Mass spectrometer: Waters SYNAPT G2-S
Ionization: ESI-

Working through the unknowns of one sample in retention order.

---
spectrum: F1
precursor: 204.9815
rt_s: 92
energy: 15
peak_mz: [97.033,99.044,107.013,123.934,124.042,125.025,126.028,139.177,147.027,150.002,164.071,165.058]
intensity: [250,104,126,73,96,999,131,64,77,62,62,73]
assignment: [null,null,null,null,null,"C6H5O3- loss of SO3",null,null,null,null,null,null]
Interpretation: C6H5O6S-; most likely C6H6O6S as [M-H]-. No structure assigned. Likely class: Organic sulfuric acids and derivatives. A better scan would help confirm this. Confidence 0.93.
Chance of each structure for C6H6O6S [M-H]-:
Pyrogallol-2-O-sulfate, O=S(=O)(O)Oc1c(O)cccc1O 6%
4-hydroxycatechol sulfate, O=S(=O)(O)Oc1cc(O)ccc1O 6%
Pyrogallol-1-O-sulphate, O=S(=O)(O)Oc1cccc(O)c1O 4%
(3,4-dihydroxyphenyl) hydrogen sulfate, O=S(=O)(O)Oc1ccc(O)c(O)c1 (in silico) 3%
none of these 81%

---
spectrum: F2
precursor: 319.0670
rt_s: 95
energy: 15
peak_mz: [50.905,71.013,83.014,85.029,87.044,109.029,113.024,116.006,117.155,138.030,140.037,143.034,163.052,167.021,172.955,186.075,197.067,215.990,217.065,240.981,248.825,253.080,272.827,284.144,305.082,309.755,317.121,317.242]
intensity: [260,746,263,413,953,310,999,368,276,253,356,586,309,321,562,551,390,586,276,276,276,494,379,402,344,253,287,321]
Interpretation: Tentative composition C12H15O10-. Much of the strong signal is not assigned to this ion.

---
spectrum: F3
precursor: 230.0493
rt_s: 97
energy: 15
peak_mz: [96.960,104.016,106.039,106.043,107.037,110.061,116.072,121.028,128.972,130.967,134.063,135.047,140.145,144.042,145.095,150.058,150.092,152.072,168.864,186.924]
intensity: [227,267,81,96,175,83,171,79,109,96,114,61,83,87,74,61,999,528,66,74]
assignment: ["HO4S-",null,null,null,null,"C6H8NO-","C5H10NO2-","C7H5O2-",null,null,"C8H8NO- loss of CH4O3S","C8H7O2- loss of CH5NO2S",null,null,null,null,"C9H12NO- loss of SO3","C8H10NO2- loss of CH2O2S",null,null]
Interpretation: C9H12NO4S-; most likely C9H13NO4S as [M-H]-. No structure assigned. Likely class: Organic sulfuric acids and derivatives. A better scan would help confirm this. Confidence 0.82.
Chance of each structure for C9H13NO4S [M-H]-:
CN(C)Cc1cccc(OS(=O)(=O)O)c1 (in silico) 10%
none of these 90%

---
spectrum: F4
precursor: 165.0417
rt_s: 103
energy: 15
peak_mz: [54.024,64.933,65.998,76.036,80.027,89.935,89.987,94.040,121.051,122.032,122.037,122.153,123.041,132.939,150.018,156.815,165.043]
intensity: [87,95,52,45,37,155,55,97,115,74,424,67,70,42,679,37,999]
assignment: [null,null,"C3NO- loss of C3H5N3O",null,null,null,null,"C4H4N3- loss of C2HNO2","C5H5N4- loss of CO2",null,"C5H4N3O- loss of HNCO",null,null,null,null,null,"precursor"]
Interpretation: C6H5N4O2-; most likely C6H6N4O2 as [M-H]-. No structure assigned. Confidence 0.88.
Chance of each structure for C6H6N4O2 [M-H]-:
1-methyl-7,9-dihydropurine-6,8-dione, Cn1cnc2[nH]c(=O)[nH]c2c1=O 11%
9-methyl-6,7,8,9-tetrahydro-1H-purine-6,8-dione, Cn1c(=O)[nH]c2c(=O)[nH]cnc21 9%
3-methyl-7,9-dihydropurine-2,8-dione, Cn1c(=O)ncc2[nH]c(=O)[nH]c21 8%
3-Methylxanthine, Cn1c(=O)[nH]c(=O)c2[nH]cnc21 7%
none of these 65%

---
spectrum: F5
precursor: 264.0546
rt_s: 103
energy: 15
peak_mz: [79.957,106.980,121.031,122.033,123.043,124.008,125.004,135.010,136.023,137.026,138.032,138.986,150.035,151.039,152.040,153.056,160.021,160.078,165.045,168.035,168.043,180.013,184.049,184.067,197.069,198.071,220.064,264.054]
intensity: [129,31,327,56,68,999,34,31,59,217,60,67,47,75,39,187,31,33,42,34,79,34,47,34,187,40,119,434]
assignment: [null,null,"C7H5O2-",null,null,"C2H6NO3S-",null,null,"C7H6NS-","C7H5O3-",null,null,null,"C8H7O3-",null,"C8H9O3-",null,null,null,null,null,null,null,null,null,null,"C8H14NO4S- loss of CO2","precursor"]
Interpretation: Tentative composition C9H14NO6S-. Confidence 0.52.

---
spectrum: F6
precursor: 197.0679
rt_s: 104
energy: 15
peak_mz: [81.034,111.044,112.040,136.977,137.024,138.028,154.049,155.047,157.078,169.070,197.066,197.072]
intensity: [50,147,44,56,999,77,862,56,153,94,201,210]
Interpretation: The ion is C7H9N4O3-.

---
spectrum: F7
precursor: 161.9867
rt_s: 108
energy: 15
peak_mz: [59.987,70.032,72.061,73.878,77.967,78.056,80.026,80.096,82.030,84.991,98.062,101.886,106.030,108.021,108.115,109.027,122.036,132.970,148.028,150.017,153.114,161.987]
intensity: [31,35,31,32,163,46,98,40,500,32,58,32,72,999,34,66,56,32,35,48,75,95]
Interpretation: Tentative composition C4H4NO4S-. A better scan would help confirm this. Much of the strong signal is not assigned to this ion.

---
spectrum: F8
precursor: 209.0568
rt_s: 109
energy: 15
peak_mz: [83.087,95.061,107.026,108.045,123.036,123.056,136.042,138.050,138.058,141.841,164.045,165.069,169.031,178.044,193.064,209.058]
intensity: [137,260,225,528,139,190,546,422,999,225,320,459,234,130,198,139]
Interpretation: Tentative composition C9H9N2O4-. Much of the strong signal is not assigned to this ion.

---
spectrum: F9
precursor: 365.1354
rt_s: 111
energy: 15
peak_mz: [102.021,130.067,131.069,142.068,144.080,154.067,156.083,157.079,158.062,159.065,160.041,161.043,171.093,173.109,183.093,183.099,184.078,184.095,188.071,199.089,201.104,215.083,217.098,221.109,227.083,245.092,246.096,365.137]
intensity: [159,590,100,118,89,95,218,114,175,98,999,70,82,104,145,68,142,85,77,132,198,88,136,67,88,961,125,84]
assignment: ["C3H4NO3-","C9H8N-",null,null,null,"C11H8N-","C11H10N-",null,"C10H8NO-",null,"C9H6NO2-",null,"C11H11N2-","C11H13N2-","C12H11N2-","C5H15N2O5-","C12H10NO-",null,"C11H10NO2-","C12H11N2O-","C12H13N2O-","C12H11N2O2-","C12H13N2O2-","C15H13N2-","C13H11N2O2-","C13H13N2O3-",null,"precursor"]
Interpretation: [M-H]- of C17H22N2O7; a weak lead is Tryptophan 2-C-mannoside, NC(Cc1c(C2OC(CO)C(O)C(O)C2O)[nH]c2ccccc12)C(=O)O or something close to it. Confidence 0.57.
Chance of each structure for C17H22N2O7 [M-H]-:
Tryptophan 2-C-mannoside, NC(Cc1c(C2OC(CO)C(O)C(O)C2O)[nH]c2ccccc12)C(=O)O 43%
O=C(O)C1Cc2c([nH]c3ccccc23)C(C(O)C(O)C(O)C(O)CO)N1 7%
1-beta-D-Glucopyranosyl-L-tryptophan, NC(Cc1cn(C2OC(CO)C(O)C(O)C2O)c2ccccc12)C(=O)O 3%
none of these 47%

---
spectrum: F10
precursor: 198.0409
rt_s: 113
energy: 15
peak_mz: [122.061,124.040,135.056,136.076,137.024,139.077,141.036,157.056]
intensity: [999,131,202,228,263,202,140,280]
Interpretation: Neutral losses: C2H2O3 to 124.040. Candidate ion formulas, none certain: C8H8NO5- (45% of fragment height). If right, neutral C8H9NO5, [M-H]-. If C8H8NO5-: fragment formulas: 137.024 C7H5O3-, 124.040 C6H6NO2-. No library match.

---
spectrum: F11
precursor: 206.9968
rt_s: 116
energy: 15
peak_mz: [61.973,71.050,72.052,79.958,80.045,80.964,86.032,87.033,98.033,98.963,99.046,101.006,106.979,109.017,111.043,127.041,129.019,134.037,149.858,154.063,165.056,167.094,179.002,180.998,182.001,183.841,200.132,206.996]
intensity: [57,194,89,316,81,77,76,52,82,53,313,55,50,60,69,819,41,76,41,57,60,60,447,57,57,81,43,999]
assignment: [null,"C4H7O-",null,null,null,"HO3S-",null,null,null,null,"C5H7O2-","C4H5OS-",null,null,null,"C6H7O3- loss of SO3","C5H5O4- loss of CH2O2S",null,null,null,null,null,"C5H7O5S- loss of CO",null,null,null,null,"precursor"]
Interpretation: C6H7O6S-; most likely C6H8O6S as [M-H]-. No structure assigned. Confidence 0.87.
Chance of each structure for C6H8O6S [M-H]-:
furaneol sulfate, CC1=C(OS(=O)(=O)O)C(=O)C(C)O1 10%
4.5-Dimethyl-3-hydroxy-2,5-dihydrofuran-2-one sulfate, CC1=C(OS(=O)(=O)O)C(=O)OC1C 5%
none of these 85%

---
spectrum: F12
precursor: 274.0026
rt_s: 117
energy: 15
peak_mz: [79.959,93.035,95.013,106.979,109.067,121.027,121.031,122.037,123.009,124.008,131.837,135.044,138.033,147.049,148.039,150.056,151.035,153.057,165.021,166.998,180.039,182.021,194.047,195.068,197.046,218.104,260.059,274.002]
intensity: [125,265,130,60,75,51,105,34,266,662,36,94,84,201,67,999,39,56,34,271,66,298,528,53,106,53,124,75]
assignment: [null,"C6H5O-","C5H3O2-",null,null,null,null,null,null,null,null,null,null,null,null,"C8H8NO2-",null,null,null,null,null,null,"C9H8NO4- loss of SO3",null,null,null,null,"precursor"]
Interpretation: [M-H]- of C9H9NO7S; a weak lead is 4-Hydroxyhippuric acid sulfate, O=C(O)CNC(=O)c1cccc(OS(=O)(=O)O)c1 or something close to it. Confidence 0.69.

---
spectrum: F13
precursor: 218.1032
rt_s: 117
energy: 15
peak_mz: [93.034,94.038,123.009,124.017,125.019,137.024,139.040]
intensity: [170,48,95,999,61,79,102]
assignment: ["C6H5O-",null,null,null,null,"C7H5O3- loss of C2H11NO2","C7H7O3- loss of C2H9NO2"]
Interpretation: [M-H]- of C9H17NO5, probably pantothenic acid, CC(C)(CO)C(O)C(=O)NCCC(=O)O. Likely class: Organooxygen compounds. Confidence 0.73.
Chance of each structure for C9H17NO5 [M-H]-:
pantothenic acid, CC(C)(CO)C(O)C(=O)NCCC(=O)O 73%
none of these 27%

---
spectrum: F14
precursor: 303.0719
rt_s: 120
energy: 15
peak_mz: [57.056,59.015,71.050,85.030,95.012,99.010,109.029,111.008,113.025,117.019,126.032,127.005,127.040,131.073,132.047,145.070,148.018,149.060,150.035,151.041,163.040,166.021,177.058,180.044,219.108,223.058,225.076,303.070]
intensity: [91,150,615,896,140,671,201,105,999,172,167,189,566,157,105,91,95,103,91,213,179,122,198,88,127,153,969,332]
assignment: [null,"C2H3O2-","C4H7O-","C4H5O2-",null,"C4H3O3-","C6H5O2-","C5H3O3-","C5H5O3-","C4H5O4-",null,"C5H3O4-","C6H7O3-",null,null,null,null,"C9H9O2-",null,"C8H7O3-","C9H7O3-",null,null,null,null,null,"C11H13O5- loss of CH2O4","precursor"]
Interpretation: Tentative composition C12H15O9-. Confidence 0.57.

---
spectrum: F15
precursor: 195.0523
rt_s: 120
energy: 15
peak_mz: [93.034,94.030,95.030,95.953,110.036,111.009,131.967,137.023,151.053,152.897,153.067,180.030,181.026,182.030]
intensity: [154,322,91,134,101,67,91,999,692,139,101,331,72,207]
assignment: [null,"C5H4NO-",null,null,"C4H4N3O- loss of C3H3NO2","C5H3O3- loss of C2H4N4",null,null,null,null,null,null,null,null]
Interpretation: [M-H]- of C7H8N4O3; a weak lead is 1,7-dimethyluric acid, Cn1c(=O)[nH]c2[nH]c(=O)n(C)c2c1=O or something close to it. Likely class: Imidazopyrimidines. Confidence 0.67.
Chance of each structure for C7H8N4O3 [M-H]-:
1,7-dimethyluric acid, Cn1c(=O)[nH]c2[nH]c(=O)n(C)c2c1=O 44%
1,3-dimethyluric acid, Cn1c(=O)c2[nH]c(=O)[nH]c2n(C)c1=O 10%
6,8-dihydroxy-3,7-dimethylpurin-2-one, Cn1c(=O)[nH]c(=O)c2c1[nH]c(=O)n2C 10%
none of these 36%

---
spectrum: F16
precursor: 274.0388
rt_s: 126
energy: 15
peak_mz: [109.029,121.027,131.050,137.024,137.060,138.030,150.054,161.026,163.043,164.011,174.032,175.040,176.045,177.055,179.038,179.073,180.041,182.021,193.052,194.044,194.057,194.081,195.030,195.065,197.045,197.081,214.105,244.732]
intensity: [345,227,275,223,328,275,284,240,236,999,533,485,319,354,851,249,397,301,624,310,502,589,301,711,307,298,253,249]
assignment: ["C6H5O2-",null,"C9H7O-","C7H5O3-","C8H9O2-",null,null,null,null,null,null,"C10H7O3- loss of H5NO3S",null,"C10H9O3- loss of H3NO3S",null,null,null,null,"C10H9O4- loss of H3NO2S",null,null,"C10H12NO3- loss of SO3","C9H7O5- loss of CH5NOS","C10H11O4- loss of HNO2S","C9H9O5- loss of CH3NOS",null,null,null]
Interpretation: C10H12NO6S-; most likely C10H13NO6S as [M-H]-. No structure assigned. Likely class: Organic sulfuric acids and derivatives. A better scan would help confirm this. Confidence 0.92.
Chance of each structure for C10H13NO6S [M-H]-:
CC(=O)NCCc1ccc(OS(=O)(=O)O)c(O)c1 (in silico) 6%
CC(=O)NCCc1ccc(O)c(OS(=O)(=O)O)c1 (in silico) 4%
none of these 90%

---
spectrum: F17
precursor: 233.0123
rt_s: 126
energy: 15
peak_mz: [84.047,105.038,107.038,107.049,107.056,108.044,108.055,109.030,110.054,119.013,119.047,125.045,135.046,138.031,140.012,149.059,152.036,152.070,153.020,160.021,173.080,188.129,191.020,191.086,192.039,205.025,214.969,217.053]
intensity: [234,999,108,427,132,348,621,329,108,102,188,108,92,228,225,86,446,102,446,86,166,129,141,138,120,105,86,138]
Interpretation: Tentative composition C8H9O6S-.

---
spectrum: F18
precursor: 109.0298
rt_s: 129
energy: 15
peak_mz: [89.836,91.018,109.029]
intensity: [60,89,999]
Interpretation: C6H5O2-; most likely C6H6O2 as [M-H]-. No structure assigned. A better scan would help confirm this. Confidence 0.77.
Chance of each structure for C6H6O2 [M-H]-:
2-hydroxy-3-methylcyclopenta-2,4-dien-1-one, CC1=C(O)C(=O)C=C1 13%
Hydroquinone, Oc1ccc(O)cc1 8%
3-methylcyclopent-3-ene-1,2-dione, CC1=CCC(=O)C1=O 5%
2-hydroxy-3-methyl-4-methylidenecyclobut-2-en-1-one, C=C1C(=O)C(O)=C1C 5%
none of these 69%

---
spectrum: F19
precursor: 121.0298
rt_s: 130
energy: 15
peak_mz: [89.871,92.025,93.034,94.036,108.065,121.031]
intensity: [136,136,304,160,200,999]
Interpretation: C7H5O2-; most likely C7H6O2 as [M-H]-. No structure assigned.
